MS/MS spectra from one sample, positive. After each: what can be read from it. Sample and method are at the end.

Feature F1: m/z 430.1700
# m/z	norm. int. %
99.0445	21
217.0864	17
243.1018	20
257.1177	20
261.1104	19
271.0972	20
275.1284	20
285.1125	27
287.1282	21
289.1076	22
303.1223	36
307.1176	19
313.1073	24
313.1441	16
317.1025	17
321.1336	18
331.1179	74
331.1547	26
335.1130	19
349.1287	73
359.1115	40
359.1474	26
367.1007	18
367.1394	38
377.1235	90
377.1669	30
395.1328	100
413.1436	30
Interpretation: Likely formula C19H24O10 ([M+NH4]+, ion C19H28NO10+). Elutes at 3.8 min.
Peak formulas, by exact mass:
  99.0445 C5H7O2+
  217.0864 C13H13O3+
  257.1177 C16H17O3+ (C3H11NO7 lost)
  271.0972 C16H15O4+ (C3H13NO6 lost)
  275.1284 C16H19O4+ (C3H9NO6 lost)
  285.1125 C17H17O4+ (C2H11NO6 lost)
  287.1282 C17H19O4+ (C2H9NO6 lost)
  289.1076 C16H17O5+ (C3H11NO5 lost)
  303.1223 C17H19O5+ (C2H9NO5 lost)
  307.1176 C16H19O6+ (C3H9NO4 lost)
  313.1073 C18H17O5+ (CH11NO5 lost)
  317.1025 C17H17O6+ (C2H11NO4 lost)
  321.1336 C17H21O6+ (C2H7NO4 lost)
  331.1179 C18H19O6+ (CH9NO4 lost)
  335.1130 C17H19O7+ (C2H9NO3 lost)
  349.1287 C18H21O7+ (CH7NO3 lost)
  367.1394 C18H23O8+ (CH5NO2 lost)
  377.1235 C19H21O8+ (2 H2O + NH3 lost)
  413.1436 C19H25O10+ (NH3 lost)

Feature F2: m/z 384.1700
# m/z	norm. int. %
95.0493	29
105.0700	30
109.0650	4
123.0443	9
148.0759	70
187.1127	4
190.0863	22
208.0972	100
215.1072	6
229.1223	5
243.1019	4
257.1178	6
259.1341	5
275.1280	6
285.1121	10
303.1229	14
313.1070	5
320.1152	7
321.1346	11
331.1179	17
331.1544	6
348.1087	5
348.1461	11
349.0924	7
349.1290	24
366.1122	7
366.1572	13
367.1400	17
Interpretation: Probably not a sample metabolite as such: calcium adduct ion, CaC17H30NO6+. Elutes at 3.8 min.

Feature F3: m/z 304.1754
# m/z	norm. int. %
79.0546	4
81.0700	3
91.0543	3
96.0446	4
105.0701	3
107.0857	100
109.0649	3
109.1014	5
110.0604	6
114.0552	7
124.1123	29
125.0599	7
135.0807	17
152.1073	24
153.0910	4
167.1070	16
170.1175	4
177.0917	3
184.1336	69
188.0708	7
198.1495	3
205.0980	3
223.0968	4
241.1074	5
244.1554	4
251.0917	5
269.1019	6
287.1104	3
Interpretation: Tentative composition C14H26NO6+. Elutes at 3.8 min.
Peak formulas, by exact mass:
  79.0546 C6H7+
  107.0857 C8H11+ (C6H15NO6 lost)
  109.1014 C8H13+ (C6H13NO6 lost)
  110.0604 C6H8NO+ (C8H18O5 lost)
  114.0552 C5H8NO2+ (C9H18O4 lost)
  124.1123 C8H14N+ (C6H12O6 lost)
  125.0599 C7H9O2+ (C7H17NO4 lost)
  135.0807 C9H11O+ (C5H15NO5 lost)
  152.1073 C9H14NO+ (C5H12O5 lost)
  153.0910 C9H13O2+ (C5H13NO4 lost)
  167.1070 C10H15O2+ (C4H11NO4 lost)
  170.1175 C9H16NO2+ (C5H10O4 lost)
  184.1336 C10H18NO2+ (C4H8O4 lost)
  188.0708 C11H10NO2+ (C3H16O4 lost)
  223.0968 C12H15O4+ (C2H11NO2 lost)
  241.1074 C12H17O5+ (C2H9NO lost)

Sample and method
Source given for the study: environmental samples
Mass spectrometer: Q Exactive
Study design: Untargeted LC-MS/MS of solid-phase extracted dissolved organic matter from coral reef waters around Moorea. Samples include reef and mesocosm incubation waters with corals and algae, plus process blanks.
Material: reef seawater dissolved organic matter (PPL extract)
Setting: coral reef, Moorea
Extract: solid-phase extraction (PPL)
Study: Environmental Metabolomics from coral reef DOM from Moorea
